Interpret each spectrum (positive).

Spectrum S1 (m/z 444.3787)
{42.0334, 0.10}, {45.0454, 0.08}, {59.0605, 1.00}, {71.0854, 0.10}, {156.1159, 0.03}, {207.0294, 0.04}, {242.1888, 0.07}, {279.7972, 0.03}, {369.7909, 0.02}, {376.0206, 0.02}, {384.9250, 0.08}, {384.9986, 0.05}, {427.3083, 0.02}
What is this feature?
Formula candidates: C24H50N3O4+ (59% of fragment height). The first would be C24H49N3O4 as [M+H]+. If C24H50N3O4+: peaks explained: 242.1888 C17H24N+, 71.0854 C5H11+, 59.0605 C2H7N2+, 42.0334 C2H4N+. Retention 35.4 min.

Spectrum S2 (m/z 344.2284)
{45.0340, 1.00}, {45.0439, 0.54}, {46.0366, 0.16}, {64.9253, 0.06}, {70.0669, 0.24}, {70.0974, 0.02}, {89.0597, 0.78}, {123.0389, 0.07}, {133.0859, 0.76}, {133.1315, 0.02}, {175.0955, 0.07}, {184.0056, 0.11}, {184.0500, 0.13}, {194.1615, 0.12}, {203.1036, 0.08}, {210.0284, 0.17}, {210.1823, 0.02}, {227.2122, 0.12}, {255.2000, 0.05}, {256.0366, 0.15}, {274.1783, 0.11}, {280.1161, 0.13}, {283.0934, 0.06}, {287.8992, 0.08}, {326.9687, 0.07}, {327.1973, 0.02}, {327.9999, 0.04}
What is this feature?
Small ions: 89.0597 C4H9O2+, 45.0340 C2H5O+. Possible markers: 89.0597 (polyethylene glycol unit). Retention 35.6 min.

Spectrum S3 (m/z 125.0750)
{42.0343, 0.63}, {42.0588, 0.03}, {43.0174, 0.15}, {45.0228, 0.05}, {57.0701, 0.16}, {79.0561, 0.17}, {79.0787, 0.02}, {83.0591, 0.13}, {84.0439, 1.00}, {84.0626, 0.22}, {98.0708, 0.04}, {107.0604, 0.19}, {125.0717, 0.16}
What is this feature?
No annotation. Retention 38.9 min.

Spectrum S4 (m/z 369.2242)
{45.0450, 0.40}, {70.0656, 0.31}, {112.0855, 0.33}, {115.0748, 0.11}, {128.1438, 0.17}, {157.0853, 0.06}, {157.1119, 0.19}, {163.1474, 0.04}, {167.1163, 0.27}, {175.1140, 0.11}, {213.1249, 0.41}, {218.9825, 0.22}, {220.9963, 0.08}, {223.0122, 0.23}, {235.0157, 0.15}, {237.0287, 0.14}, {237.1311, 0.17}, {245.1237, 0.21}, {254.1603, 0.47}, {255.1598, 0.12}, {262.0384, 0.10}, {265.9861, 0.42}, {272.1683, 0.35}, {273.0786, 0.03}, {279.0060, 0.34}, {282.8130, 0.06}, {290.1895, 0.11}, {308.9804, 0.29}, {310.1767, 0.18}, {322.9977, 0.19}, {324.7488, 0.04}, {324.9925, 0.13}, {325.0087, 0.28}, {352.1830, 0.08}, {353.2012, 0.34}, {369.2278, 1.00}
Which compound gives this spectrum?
Small ions: 163.1474 C12H19+, 128.1438 C8H18N+, 70.0656 C4H8N+. Possible markers: 70.0656 (proline immonium). Retention 39.0 min.

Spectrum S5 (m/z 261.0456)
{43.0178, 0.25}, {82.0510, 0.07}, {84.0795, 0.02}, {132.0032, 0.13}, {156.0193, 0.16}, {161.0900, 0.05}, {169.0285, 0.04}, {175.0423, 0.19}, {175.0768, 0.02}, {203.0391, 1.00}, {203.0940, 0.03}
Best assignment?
Formula candidates: C9H14N2O3PS+ (72% of fragment height). Precursor loses C5H7NO3 to 132.0032. Small ions: 43.0178 C2H3O+. Retention 39.0 min.

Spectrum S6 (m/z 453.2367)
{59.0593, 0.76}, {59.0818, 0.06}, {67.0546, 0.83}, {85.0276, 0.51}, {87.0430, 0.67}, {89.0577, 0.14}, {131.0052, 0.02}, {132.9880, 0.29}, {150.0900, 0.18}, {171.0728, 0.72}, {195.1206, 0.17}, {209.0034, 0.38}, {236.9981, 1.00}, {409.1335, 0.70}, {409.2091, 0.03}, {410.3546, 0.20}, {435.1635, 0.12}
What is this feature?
Small ions: 87.0430 C4H7O2+, 67.0546 C5H7+, 59.0593 C2H7N2+. Retention 39.2 min.

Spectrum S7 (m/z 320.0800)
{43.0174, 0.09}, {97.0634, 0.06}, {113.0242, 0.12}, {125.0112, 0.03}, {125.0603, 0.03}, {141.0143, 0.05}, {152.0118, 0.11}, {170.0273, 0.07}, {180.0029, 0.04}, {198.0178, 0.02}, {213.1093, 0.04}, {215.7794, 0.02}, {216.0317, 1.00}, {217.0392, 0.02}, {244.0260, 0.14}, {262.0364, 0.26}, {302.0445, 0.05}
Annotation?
Small ions: 113.0242 C5H5O3+, 43.0174 C2H3O+. Retention 41.4 min.

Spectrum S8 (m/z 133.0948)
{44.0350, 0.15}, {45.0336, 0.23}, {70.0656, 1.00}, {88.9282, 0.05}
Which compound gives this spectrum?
No confident match or formula. Retention 45.2 min.

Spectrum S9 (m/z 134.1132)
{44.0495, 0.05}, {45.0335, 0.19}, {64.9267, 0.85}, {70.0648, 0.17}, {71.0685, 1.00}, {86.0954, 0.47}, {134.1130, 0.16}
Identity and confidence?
Unknown. Retention 48.3 min.

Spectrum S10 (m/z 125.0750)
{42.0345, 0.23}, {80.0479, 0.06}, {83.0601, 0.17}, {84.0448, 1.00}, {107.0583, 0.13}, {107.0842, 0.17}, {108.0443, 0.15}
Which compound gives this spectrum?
Unassigned. Retention 49.2 min.

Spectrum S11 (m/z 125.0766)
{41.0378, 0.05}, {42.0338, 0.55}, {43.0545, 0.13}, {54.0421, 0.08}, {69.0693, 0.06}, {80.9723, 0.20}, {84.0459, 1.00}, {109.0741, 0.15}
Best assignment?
No annotation. Retention 50.7 min.

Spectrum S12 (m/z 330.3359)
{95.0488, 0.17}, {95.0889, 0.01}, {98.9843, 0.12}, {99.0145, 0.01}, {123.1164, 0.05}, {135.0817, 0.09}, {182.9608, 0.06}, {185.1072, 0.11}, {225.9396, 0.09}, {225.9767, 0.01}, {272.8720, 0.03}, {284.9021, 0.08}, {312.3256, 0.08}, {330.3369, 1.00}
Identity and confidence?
Precursor loses H2O to 312.3256. Small ions: 123.1164 C9H15+. Retention 50.8 min.

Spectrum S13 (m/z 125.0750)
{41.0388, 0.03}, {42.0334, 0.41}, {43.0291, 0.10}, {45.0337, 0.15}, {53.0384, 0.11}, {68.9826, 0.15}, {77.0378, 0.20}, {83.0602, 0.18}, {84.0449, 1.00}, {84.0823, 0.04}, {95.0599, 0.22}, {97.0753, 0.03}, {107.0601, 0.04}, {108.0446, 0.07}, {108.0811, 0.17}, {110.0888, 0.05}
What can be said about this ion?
Unknown. Retention 51.5 min.

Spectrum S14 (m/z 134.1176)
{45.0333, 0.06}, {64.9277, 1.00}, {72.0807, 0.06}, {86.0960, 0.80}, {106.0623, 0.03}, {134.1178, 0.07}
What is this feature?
Likely formula C6H15NO2 ([M+H]+, ion C6H16NO2+). Retention 55.8 min.

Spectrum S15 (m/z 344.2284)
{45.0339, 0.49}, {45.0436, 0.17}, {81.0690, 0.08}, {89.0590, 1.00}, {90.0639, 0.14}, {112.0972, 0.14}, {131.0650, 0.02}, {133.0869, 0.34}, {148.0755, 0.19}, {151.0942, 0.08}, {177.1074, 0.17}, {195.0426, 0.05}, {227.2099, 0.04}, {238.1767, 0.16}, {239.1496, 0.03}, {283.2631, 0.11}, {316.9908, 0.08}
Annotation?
Small ions: 89.0590 C4H9O2+, 45.0339 C2H5O+. Possible markers: 89.0590 (polyethylene glycol unit). Retention 56.1 min.

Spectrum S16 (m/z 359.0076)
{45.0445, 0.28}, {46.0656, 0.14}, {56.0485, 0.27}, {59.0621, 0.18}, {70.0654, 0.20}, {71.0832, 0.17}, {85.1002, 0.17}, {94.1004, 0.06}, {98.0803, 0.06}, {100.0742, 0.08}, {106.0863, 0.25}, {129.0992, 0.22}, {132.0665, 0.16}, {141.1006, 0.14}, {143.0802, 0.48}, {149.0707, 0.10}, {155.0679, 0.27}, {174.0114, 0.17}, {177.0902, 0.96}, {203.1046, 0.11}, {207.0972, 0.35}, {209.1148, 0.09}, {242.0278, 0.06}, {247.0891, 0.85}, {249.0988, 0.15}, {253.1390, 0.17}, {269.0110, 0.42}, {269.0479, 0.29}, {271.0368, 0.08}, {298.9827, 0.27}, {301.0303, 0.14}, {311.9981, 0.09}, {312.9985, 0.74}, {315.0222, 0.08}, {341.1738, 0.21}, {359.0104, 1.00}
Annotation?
Formula candidates: C13H16BrN2O3S+ (57% of fragment height). Small ions: 106.0863 C4H12NO2+, 85.1002 C6H13+, 70.0654 C4H8N+, 56.0485 C3H6N+, 46.0656 C2H8N+. Possible markers: 70.0654 (proline immonium). Retention 59.4 min.

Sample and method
Organism or sample type: Homo sapiens
MS platform: 6545 Q-TOF LC/MS
Dose: 10 uL injection
Project: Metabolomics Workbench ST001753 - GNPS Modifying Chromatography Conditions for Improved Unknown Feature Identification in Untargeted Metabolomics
Keywords: GNPS
MassIVE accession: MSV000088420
